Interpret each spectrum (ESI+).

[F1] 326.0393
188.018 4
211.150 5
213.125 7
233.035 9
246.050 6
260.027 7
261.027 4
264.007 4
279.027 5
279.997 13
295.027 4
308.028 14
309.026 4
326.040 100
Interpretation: Likely Urothion, CSc1c(C(O)CO)sc2nc3nc(N)[nH]c(=O)c3nc12 (C11H11N5O3S2, [M+H]+). Retention time: 2.1 min.
Peak assignments: 260.027 = C7H10N5O2S2+ (C4H2O lost) | 279.997 = C9H6N5O2S2+ (C2H6O lost) | 308.028 = C11H10N5O2S2+ (H2O lost) | 326.040 = C11H12N5O3S2+ (precursor)
Ranked candidates for C11H11N5O3S2 [M+H]+: Urothion, CSc1c(C(O)CO)sc2nc3nc(N)[nH]c(=O)c3nc12: 72% | something else: 28%

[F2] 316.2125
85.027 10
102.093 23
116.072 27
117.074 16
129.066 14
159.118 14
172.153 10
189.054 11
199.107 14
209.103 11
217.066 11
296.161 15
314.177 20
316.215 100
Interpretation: Composition C16H30NO5+; not identified further. A better scan would help confirm this. Retention time: 2.3 min.

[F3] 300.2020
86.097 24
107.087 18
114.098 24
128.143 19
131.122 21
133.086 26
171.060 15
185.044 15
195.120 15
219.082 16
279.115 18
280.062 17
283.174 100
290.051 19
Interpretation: Losses from the precursor: NH3 to 283.174. Low-mass fragments fit 128.143 C8H18N+, 86.097 C5H12N+. Retention time: 2.2 min.

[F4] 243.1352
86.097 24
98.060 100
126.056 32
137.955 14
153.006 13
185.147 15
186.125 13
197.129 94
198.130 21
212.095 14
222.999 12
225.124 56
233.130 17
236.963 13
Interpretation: C11H19N2O4+; most likely C11H18N2O4 as [M+H]+. No structure assigned. Retention time: 2.2 min.
Peak assignments: 86.097 = C5H12N+ | 98.060 = C5H8NO+ | 126.056 = C6H8NO2+ | 197.129 = C10H17N2O2+ (CH2O2 lost) | 225.124 = C11H17N2O3+ (H2O lost)

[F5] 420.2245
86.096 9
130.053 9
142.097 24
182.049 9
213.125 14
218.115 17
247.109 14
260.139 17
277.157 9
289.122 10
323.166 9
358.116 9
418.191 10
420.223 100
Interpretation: Tentative composition C20H30N5O5+. A better scan would help confirm this. Retention time: 2.4 min.
Peak assignments: 86.096 = C5H12N+ | 142.097 = C6H12N3O+ | 247.109 = C13H15N2O3+ | 260.139 = C14H18N3O2+ | 420.223 = C20H30N5O5+ (precursor)
Ranked candidates for C20H29N5O5 [M+H]+: NC(N)=NCCCCC(=O)NC(Cc1ccc(O)cc1)C(=O)N1CCCC1C(=O)O (in silico): 14% | something else: 86%

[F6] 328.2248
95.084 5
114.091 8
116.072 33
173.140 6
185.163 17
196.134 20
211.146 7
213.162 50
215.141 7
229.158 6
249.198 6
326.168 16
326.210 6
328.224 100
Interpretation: C16H30N3O4+; most likely C16H29N3O4 as [M+H]+. No structure assigned. Retention time: 2.3 min.
Peak assignments: 95.084 = C7H11+ | 114.091 = C6H12NO+ | 116.072 = C5H10NO2+ | 185.163 = C10H21N2O+ | 196.134 = C11H18NO2+ | 211.146 = C11H19N2O2+ | 249.198 = C15H25N2O+ (CH5NO3 lost) | 328.224 = C16H30N3O4+ (precursor)
Ranked candidates for C16H29N3O4 [M+H]+: Leu-Val-Pro, CC(C)CC(N)C(=O)NC(C(=O)N1CCCC1C(=O)O)C(C)C: 6% | Ile-Val-Pro, CCC(C)C(N)C(=O)NC(C(=O)N1CCCC1C(=O)O)C(C)C: 6% | something else: 88%

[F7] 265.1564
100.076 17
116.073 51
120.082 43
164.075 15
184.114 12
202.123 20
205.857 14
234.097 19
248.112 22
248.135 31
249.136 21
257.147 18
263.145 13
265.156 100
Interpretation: Composition C14H21N2O3+; not identified further. A better scan would help confirm this. Much of the strong signal is not assigned to this ion. Retention time: 2.3 min.

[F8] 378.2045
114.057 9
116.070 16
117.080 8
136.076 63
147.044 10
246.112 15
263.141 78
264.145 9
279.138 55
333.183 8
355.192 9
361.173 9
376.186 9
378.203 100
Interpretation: [M+H]+ of C19H27N3O5; a weak lead is Val-Tyr-Pro, CC(C)C(N)C(=O)NC(Cc1ccc(O)cc1)C(=O)N1CCCC1C(=O)O or something close to it. Class: Carboxylic acids and derivatives. Retention time: 2.1 min.
Peak assignments: 116.070 = C5H10NO2+ | 136.076 = C8H10NO+ | 147.044 = C9H7O2+ | 246.112 = C14H16NO3+ | 333.183 = C18H25N2O4+ (CH3NO lost) | 361.173 = C19H25N2O5+ (NH3 lost) | 378.203 = C19H28N3O5+ (precursor)
Ranked candidates for C19H27N3O5 [M+H]+: Val-Tyr-Pro, CC(C)C(N)C(=O)NC(Cc1ccc(O)cc1)C(=O)N1CCCC1C(=O)O: 13% | NCCCCC(=O)NC(Cc1ccc(O)cc1)C(=O)N1CCCC1C(=O)O (in silico): 11% | Tyr-Val-Pro, CC(C)C(NC(=O)C(N)Cc1ccc(O)cc1)C(=O)N1CCCC1C(=O)O: 7% | something else: 69%

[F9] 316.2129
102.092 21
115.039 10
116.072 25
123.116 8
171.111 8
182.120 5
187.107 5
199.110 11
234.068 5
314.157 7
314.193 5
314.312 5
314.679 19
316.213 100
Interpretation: Tentative composition C16H30NO5+. A better scan would help confirm this. Retention time: 2.4 min.

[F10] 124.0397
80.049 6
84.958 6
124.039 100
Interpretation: C6H6NO2+; most likely C6H5NO2 as [M+H]+. No structure assigned. Retention time: 2.2 min.
Peak assignments: 80.049 = C5H6N+ (CO2 lost) | 124.039 = C6H6NO2+ (precursor)
Ranked candidates: nicotinic acid, O=C(O)c1cccnc1 as [M+H]+: 26% | Isonicotinic acid, O=C(O)c1ccncc1 as [M+H]+: 8% | pyridin-1-ium-1-carboxylic acid, O=C(O)[n+]1ccccc1 as [M]+: 4% | something else: 62%

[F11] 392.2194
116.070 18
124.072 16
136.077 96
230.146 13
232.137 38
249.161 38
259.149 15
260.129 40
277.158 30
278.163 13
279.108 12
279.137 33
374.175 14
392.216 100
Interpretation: [M+H]+ of C20H29N3O5; a weak lead is Leu-Tyr-Pro, CC(C)CC(N)C(=O)NC(Cc1ccc(O)cc1)C(=O)N1CCCC1C(=O)O or something close to it. A better scan would help confirm this. Retention time: 2.2 min.
Peak assignments: 116.070 = C5H10NO2+ | 136.077 = C8H10NO+ | 260.129 = C15H18NO3+ | 279.137 = C19H19O2+ | 392.216 = C20H30N3O5+ (precursor)
Ranked candidates for C20H29N3O5 [M+H]+: Leu-Tyr-Pro, CC(C)CC(N)C(=O)NC(Cc1ccc(O)cc1)C(=O)N1CCCC1C(=O)O: 6% | Ile-Tyr-Pro, CCC(C)C(N)C(=O)NC(Cc1ccc(O)cc1)C(=O)N1CCCC1C(=O)O: 4% | Tyr-Ile-Pro, CCC(C)C(NC(=O)C(N)Cc1ccc(O)cc1)C(=O)N1CCCC1C(=O)O: 3% | Tyr-Leu-Pro, CC(C)CC(NC(=O)C(N)Cc1ccc(O)cc1)C(=O)N1CCCC1C(=O)O: 3% | NCCCCCC(=O)NC(Cc1ccc(O)cc1)C(=O)N1CCCC1C(=O)O (in silico): 3% | something else: 81%

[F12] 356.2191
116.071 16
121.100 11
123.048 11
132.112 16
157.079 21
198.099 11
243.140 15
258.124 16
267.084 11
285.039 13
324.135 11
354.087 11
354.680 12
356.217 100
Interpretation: Tentative composition C17H30N3O5+. A better scan would help confirm this. Retention time: 2.3 min.

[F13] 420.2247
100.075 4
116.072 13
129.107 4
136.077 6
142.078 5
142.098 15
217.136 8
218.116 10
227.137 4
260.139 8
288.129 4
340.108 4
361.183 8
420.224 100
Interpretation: C20H30N5O5+; most likely C20H29N5O5 as [M+H]+. No structure assigned. A better scan would help confirm this. Retention time: 2.3 min.
Peak assignments: 100.075 = C5H10NO+ | 116.072 = C5H10NO2+ | 136.077 = C8H10NO+ | 142.098 = C6H12N3O+ | 218.116 = C13H16NO2+ | 260.139 = C14H18N3O2+ | 288.129 = C10H18N5O5+ | 361.183 = C18H25N4O4+ (C2H5NO lost) | 420.224 = C20H30N5O5+ (precursor)
Ranked candidates for C20H29N5O5 [M+H]+: NC(N)=NCCCCC(=O)NC(Cc1ccc(O)cc1)C(=O)N1CCCC1C(=O)O (in silico): 16% | something else: 84%

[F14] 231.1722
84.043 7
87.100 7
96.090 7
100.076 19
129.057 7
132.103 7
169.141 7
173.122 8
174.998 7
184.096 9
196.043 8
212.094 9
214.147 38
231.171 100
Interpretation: Composition C11H23N2O3+; not identified further. A better scan would help confirm this. Retention time: 2.1 min.

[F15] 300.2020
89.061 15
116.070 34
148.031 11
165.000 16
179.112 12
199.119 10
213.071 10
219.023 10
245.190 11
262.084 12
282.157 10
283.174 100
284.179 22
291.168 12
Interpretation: Losses from the precursor: NH3 to 283.174. Low-mass fragments fit 89.061 C4H9O2+. Retention time: 2.3 min.

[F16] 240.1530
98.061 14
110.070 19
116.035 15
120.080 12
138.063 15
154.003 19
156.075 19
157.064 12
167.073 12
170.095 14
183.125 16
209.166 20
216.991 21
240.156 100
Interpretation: Unknown. Retention time: 2.1 min.

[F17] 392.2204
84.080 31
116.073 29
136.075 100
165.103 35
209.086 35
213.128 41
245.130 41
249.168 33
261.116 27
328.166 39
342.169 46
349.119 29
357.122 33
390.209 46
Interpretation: Tentative composition C20H30N3O5+. A better scan would help confirm this. Retention time: 2.4 min.
Peak assignments: 84.080 = C5H10N+ | 136.075 = C8H10NO+ | 165.103 = C9H13N2O+ | 213.128 = C15H17O+ | 245.130 = C14H17N2O2+ | 249.168 = C12H25O5+ | 328.166 = C18H22N3O3+ (C2H8O2 lost)
Ranked candidates for C20H29N3O5 [M+H]+: Tyr-Pro-Ile, CCC(C)C(NC(=O)C1CCCN1C(=O)C(N)Cc1ccc(O)cc1)C(=O)O: 5% | Tyr-Pro-Leu, CC(C)CC(NC(=O)C1CCCN1C(=O)C(N)Cc1ccc(O)cc1)C(=O)O: 5% | something else: 90%

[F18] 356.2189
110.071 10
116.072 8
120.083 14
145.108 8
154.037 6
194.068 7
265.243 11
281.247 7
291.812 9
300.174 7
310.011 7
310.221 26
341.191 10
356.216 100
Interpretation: Tentative composition C17H30N3O5+. A better scan would help confirm this. Retention time: 2.3 min.

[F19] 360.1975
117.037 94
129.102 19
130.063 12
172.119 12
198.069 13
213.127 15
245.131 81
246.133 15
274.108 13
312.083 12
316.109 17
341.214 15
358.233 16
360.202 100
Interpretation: Formula candidates: C21H30NO2S+, score 0.08. Retention time: 2.4 min.

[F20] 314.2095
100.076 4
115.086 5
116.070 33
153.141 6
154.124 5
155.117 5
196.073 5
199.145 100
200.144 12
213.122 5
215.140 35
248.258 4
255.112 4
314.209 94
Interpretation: Tentative composition C15H28N3O4+. A better scan would help confirm this. Retention time: 2.2 min.
Peak assignments: 100.076 = C5H10NO+ | 115.086 = C5H11N2O+ | 116.070 = C5H10NO2+ | 154.124 = C9H16NO+ | 155.117 = C8H15N2O+ | 199.145 = C10H19N2O2+ | 200.144 = C14H18N+ | 213.122 = C10H17N2O3+ | 215.140 = C10H19N2O3+ (C5H9NO lost) | 314.209 = C15H28N3O4+ (precursor)

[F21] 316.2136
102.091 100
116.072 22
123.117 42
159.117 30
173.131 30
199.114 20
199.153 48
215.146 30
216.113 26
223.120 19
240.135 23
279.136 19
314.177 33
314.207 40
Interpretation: Composition C16H30NO5+; not identified further. A better scan would help confirm this. Retention time: 2.3 min.

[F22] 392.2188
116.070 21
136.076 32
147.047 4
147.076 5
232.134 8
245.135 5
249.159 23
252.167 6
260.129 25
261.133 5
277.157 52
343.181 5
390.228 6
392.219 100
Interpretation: [M+H]+ of C20H29N3O5; a weak lead is Leu-Tyr-Pro, CC(C)CC(N)C(=O)NC(Cc1ccc(O)cc1)C(=O)N1CCCC1C(=O)O or something close to it. Retention time: 2.3 min.
Peak assignments: 116.070 = C5H10NO2+ | 136.076 = C8H10NO+ | 147.076 = C5H11N2O3+ | 232.134 = C14H18NO2+ | 249.159 = C14H21N2O2+ | 260.129 = C15H18NO3+ | 392.219 = C20H30N3O5+ (precursor)
Ranked candidates for C20H29N3O5 [M+H]+: Leu-Tyr-Pro, CC(C)CC(N)C(=O)NC(Cc1ccc(O)cc1)C(=O)N1CCCC1C(=O)O: 8% | Ile-Tyr-Pro, CCC(C)C(N)C(=O)NC(Cc1ccc(O)cc1)C(=O)N1CCCC1C(=O)O: 5% | Tyr-Ile-Pro, CCC(C)C(NC(=O)C(N)Cc1ccc(O)cc1)C(=O)N1CCCC1C(=O)O: 4% | Tyr-Leu-Pro, CC(C)CC(NC(=O)C(N)Cc1ccc(O)cc1)C(=O)N1CCCC1C(=O)O: 4% | NCCCCCC(=O)NC(Cc1ccc(O)cc1)C(=O)N1CCCC1C(=O)O (in silico): 3% | something else: 76%

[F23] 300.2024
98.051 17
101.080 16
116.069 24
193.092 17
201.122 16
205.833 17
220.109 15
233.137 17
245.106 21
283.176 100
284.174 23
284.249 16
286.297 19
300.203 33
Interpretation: Losses from the precursor: NH3 to 283.176. Retention time: 2.2 min.

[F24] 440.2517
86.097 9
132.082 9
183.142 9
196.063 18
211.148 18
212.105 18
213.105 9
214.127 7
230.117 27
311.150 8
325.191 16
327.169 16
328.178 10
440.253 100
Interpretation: C20H34N5O6+; most likely C20H33N5O6 as [M+H]+. No structure assigned. A better scan would help confirm this. Retention time: 2.1 min.
Peak assignments: 86.097 = C5H12N+ | 132.082 = C9H10N+ | 211.148 = C16H19+ | 230.117 = C14H16NO2+ | 440.253 = C20H34N5O6+ (precursor)

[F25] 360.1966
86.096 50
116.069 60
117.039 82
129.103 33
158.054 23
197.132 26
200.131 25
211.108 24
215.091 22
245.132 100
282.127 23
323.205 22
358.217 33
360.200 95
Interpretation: Low-mass fragments fit 116.069 C5H10NO2+, 86.096 C5H12N+. Retention time: 2.4 min.

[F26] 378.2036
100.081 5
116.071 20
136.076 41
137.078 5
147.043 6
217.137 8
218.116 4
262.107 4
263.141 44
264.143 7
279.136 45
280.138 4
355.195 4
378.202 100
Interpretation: [M+H]+ of C19H27N3O5; a weak lead is Val-Tyr-Pro, CC(C)C(N)C(=O)NC(Cc1ccc(O)cc1)C(=O)N1CCCC1C(=O)O or something close to it. Retention time: 2.1 min.
Peak assignments: 116.071 = C5H10NO2+ | 136.076 = C8H10NO+ | 147.043 = C9H7O2+ | 262.107 = C14H16NO4+ | 279.136 = C14H19N2O4+ (C5H9NO lost) | 378.202 = C19H28N3O5+ (precursor)
Ranked candidates for C19H27N3O5 [M+H]+: Val-Tyr-Pro, CC(C)C(N)C(=O)NC(Cc1ccc(O)cc1)C(=O)N1CCCC1C(=O)O: 13% | NCCCCC(=O)NC(Cc1ccc(O)cc1)C(=O)N1CCCC1C(=O)O (in silico): 11% | Tyr-Val-Pro, CC(C)C(NC(=O)C(N)Cc1ccc(O)cc1)C(=O)N1CCCC1C(=O)O: 7% | something else: 69%

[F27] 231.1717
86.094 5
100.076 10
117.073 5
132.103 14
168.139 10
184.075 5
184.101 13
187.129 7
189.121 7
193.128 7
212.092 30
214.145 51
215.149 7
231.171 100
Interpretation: C11H23N2O3+; most likely C11H22N2O3 as [M+H]+. No structure assigned. Class: Carboxylic acids and derivatives. A better scan would help confirm this. Retention time: 2.1 min.
Peak assignments: 100.076 = C5H10NO+ | 132.103 = C6H14NO2+ (C5H9NO lost) | 168.139 = C10H18NO+ (CH5NO2 lost) | 214.145 = C11H20NO3+ (NH3 lost) | 231.171 = C11H23N2O3+ (precursor)
Ranked candidates for C11H22N2O3 [M+H]+: 2-(5-aminopentanoylamino)-4-methylpentanoic acid, CC(C)CC(NC(=O)CCCCN)C(=O)O: 32% | 2-(5-aminopentanoylamino)-3-methylpentanoic acid, CCC(C)C(NC(=O)CCCCN)C(=O)O (in silico): 3% | something else: 65%

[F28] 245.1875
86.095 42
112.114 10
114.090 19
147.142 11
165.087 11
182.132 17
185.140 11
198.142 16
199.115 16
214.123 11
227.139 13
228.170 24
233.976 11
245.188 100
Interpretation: Composition C12H25N2O3+; not identified further. A better scan would help confirm this. Retention time: 2.3 min.

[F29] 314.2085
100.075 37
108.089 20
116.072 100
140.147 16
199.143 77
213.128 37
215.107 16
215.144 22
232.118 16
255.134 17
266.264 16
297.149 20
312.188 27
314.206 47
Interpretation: Tentative composition C15H28N3O4+. A better scan would help confirm this. Retention time: 2.3 min.

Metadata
Source: Mus musculus
Instrument: maXis
Preparation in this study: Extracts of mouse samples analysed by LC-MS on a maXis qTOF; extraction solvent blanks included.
This injection: model: MUP-uPA
Title: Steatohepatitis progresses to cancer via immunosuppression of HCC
Keywords: HCC, NAFLD, NASH
